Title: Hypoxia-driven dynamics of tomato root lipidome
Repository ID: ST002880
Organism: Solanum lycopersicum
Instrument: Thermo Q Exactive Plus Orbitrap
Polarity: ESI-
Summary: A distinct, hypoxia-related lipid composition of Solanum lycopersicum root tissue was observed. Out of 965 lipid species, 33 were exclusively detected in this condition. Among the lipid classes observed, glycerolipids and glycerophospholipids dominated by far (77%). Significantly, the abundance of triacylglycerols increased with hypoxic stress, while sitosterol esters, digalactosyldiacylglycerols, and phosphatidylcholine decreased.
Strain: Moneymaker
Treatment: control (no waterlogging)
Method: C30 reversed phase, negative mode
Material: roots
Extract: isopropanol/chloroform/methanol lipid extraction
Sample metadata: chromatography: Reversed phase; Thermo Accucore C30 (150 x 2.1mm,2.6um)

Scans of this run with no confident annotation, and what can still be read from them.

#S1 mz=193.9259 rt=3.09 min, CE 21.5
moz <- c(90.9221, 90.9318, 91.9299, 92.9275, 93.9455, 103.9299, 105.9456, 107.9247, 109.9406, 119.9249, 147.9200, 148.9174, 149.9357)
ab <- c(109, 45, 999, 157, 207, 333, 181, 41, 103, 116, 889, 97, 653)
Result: Likely inorganic or metal-containing ion. (p = 0.80)

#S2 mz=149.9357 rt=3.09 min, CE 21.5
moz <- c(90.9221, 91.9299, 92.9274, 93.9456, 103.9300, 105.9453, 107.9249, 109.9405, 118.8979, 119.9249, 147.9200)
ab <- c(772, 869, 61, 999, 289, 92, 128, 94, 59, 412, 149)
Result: Likely inorganic or metal-containing ion. (p = 0.80)

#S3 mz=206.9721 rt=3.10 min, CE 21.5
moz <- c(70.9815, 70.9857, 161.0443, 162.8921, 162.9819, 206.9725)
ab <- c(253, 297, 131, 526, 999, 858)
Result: Likely inorganic or metal-containing ion. (p = 0.80)
